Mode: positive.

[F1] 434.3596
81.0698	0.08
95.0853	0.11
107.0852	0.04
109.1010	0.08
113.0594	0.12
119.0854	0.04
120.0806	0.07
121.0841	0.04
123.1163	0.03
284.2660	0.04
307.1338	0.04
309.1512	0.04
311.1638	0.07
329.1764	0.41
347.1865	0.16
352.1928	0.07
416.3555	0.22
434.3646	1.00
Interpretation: Fragments with one fitting formula: 123.1163 C9H15+, 120.0806 C8H10N+, 119.0854 C9H11+, 113.0594 C6H9O2+, 109.1010 C8H13+, 107.0852 C8H11+, 95.0853 C7H11+, 81.0698 C6H9+. RT = 401 s

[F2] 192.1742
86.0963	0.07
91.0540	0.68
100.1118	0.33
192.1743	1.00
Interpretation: Tentatively Benzyl-triethylammonium, CC[N+](CC)(CC)Cc1ccccc1 or a related isomer (C13H22N, [M]+). Class: Benzene and substituted derivatives. Confidence 0.68. RT = 438 s.
Peak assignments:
86.0963 C5H12N+ (loss of C8H10)
91.0540 C7H7+ (loss of C6H15N)
100.1118 C6H14N+ (loss of C7H8)
192.1743 precursor
Possible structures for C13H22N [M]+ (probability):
Benzyl-triethylammonium, CC[N+](CC)(CC)Cc1ccccc1, p=0.37
other, p=0.63

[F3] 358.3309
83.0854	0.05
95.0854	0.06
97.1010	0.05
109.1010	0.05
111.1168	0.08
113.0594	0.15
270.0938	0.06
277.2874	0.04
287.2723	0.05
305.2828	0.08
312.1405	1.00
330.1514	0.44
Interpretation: Likely formula C21H40O3 ([M+NH4]+, ion C21H44NO3+). Some main peaks are unassigned, so the spectrum may be mixed. RT = 395 s

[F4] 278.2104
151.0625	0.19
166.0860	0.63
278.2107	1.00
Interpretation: C17H27NO2, seen as [M+H]+; assigned to 2-Ethylhexyl 4-(dimethylamino)benzoate, CCCCC(CC)COC(=O)c1ccc(N(C)C)cc1. Class: Benzene and substituted derivatives. Confidence 0.93. RT = 439 s.
Peak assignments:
151.0625 C8H9NO2+•
166.0860 C9H12NO2+ from *OC(=O)c1ccc(N(C)C)cc1
278.2107 precursor
Possible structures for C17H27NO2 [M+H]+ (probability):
2-Ethylhexyl 4-(dimethylamino)benzoate, CCCCC(CC)COC(=O)c1ccc(N(C)C)cc1, p=0.93
other, p=0.07

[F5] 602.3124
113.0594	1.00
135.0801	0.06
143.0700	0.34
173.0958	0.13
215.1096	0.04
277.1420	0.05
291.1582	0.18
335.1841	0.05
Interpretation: Fragments with one fitting formula: 143.0700 C7H11O3+, 135.0801 C9H11O+, 113.0594 C6H9O2+. Formula candidates: C33H48NO7S+ 0.10. RT = 390 s

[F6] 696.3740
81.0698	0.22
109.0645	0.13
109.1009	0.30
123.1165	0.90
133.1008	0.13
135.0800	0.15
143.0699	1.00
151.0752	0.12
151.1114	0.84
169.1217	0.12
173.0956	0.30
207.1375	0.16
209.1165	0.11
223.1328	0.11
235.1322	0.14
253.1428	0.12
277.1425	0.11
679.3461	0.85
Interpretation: Precursor loses NH3 to 679.3461. Fragments with one fitting formula: 151.1114 C10H15O+, 143.0699 C7H11O3+, 135.0800 C9H11O+, 133.1008 C10H13+, 123.1165 C9H15+, 109.1009 C8H13+, 109.0645 C7H9O+, 81.0698 C6H9+. Formula candidates: C39H54NO10+ 0.26; C36H58NO10S+ 0.11. RT = 362 s

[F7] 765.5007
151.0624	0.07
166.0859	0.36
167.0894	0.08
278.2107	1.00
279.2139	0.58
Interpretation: Tentative composition C41H72NaO11+. What was isolated is the M+2 isotope of that ion. RT = 378 s

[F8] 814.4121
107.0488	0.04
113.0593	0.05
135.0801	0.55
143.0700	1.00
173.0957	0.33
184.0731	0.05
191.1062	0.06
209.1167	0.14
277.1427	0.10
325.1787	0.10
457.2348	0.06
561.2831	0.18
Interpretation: [M+NH4]+ of C47H56O11; best candidate, uncertain: C=C(C)C(=O)OCC(O)COc1ccc(C(C)(C)c2ccc(OCC(O)COc3ccc(C(C)(C)c4ccc(OCC(O)COC(=O)C(=C)C)cc4)cc3)cc2)cc1. Class: Benzene and substituted derivatives. Confidence 0.64. RT = 360 s.
Peak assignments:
107.0488 C7H7O+
113.0593 C6H9O2+
135.0801 C9H11O+
143.0700 C7H11O3+
173.0957 C12H13O+
191.1062 C12H15O2+
209.1167 C12H17O3+
277.1427 C16H21O4+
325.1787 C21H25O3+
457.2348 C30H33O4+
561.2831 C34H41O7+
Possible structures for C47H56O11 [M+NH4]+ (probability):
C=C(C)C(=O)OCC(O)COc1ccc(C(C)(C)c2ccc(OCC(O)COc3ccc(C(C)(C)c4ccc(OCC(O)COC(=O)C(=C)C)cc4)cc3)cc2)cc1, p=0.64
C=CCC(=O)OCC(O)COc1ccc(C(C)(C)c2ccc(OCC(O)COc3ccc(C(C)(C)c4ccc(OCC(O)COC(=O)CC=C)cc4)cc3)cc2)cc1 (in silico), p=0.04
other, p=0.32

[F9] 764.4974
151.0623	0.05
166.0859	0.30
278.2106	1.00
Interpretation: Tentative composition C41H72NaO11+. What was isolated is the M+1 isotope of that ion. RT = 378 s

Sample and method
Organism: Homo sapiens
MS platform: Q Exactive
Preparation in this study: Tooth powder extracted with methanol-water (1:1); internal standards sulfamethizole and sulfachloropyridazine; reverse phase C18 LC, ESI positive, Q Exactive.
Clinical group: no disease reported
Method: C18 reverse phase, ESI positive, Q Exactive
Material: tooth powder
Extract: methanol-water (1:1)
Data set: phase2 1000 teeth
